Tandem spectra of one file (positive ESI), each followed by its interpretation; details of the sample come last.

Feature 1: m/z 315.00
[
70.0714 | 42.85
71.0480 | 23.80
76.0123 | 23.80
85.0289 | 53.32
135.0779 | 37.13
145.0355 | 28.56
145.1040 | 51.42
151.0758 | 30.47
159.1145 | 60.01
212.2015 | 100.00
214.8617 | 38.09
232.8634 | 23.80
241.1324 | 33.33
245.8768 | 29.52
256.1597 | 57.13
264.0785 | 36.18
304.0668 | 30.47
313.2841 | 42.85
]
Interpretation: Not annotated. It comes off at 8.9 min. CE 15.

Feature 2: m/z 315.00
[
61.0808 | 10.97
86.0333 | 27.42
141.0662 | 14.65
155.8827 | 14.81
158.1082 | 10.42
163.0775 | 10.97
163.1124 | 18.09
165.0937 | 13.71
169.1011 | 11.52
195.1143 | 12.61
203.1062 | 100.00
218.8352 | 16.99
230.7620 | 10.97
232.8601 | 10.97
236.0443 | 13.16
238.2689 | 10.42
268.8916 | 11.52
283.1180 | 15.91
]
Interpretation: No annotation. It comes off at 9.6 min. CE 15.

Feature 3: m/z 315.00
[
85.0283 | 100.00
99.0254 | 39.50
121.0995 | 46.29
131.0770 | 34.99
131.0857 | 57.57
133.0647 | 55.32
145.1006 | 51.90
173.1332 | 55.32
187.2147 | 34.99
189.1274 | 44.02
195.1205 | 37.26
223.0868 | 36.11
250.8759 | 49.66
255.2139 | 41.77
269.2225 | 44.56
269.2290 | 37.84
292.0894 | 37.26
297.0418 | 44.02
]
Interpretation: No confident match or formula. It comes off at 8.8 min. CE 15.

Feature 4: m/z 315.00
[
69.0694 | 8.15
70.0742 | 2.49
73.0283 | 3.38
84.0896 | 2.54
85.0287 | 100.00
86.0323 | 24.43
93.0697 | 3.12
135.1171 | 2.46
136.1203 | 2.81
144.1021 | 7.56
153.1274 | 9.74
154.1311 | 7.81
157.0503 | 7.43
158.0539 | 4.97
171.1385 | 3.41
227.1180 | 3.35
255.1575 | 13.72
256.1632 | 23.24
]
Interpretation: Unassigned. It comes off at 8.8 min. CE 15.

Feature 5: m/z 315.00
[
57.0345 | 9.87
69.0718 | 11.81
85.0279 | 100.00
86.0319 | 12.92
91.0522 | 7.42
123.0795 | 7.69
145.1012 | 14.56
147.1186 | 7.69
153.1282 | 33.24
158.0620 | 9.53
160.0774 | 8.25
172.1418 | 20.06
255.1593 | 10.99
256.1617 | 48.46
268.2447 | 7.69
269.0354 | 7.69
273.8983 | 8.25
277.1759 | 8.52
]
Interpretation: Unassigned. It comes off at 8.9 min. CE 15.

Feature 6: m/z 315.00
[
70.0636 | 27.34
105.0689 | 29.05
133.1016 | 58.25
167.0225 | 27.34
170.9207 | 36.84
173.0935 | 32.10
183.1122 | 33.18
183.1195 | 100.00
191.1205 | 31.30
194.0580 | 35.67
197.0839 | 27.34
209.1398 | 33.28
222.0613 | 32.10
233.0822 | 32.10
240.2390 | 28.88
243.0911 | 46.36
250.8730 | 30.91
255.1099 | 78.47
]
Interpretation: Unassigned. It comes off at 8.6 min. CE 15.

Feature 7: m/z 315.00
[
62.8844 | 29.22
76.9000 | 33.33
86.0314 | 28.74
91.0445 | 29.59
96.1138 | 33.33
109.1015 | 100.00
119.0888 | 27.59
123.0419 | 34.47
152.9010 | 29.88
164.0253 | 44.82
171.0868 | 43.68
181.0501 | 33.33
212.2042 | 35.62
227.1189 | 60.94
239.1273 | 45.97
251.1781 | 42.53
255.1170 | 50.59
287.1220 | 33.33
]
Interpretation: No annotation. It comes off at 9.1 min. CE 15.

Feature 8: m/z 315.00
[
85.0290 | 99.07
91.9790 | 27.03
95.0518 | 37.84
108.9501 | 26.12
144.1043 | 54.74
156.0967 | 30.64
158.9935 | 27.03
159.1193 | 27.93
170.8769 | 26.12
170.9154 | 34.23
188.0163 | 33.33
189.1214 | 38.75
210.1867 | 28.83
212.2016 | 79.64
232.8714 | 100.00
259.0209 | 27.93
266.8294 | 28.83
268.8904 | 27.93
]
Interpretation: No annotation. It comes off at 9.0 min. CE 15.

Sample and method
MS platform: Waters SYNAPT G2-S
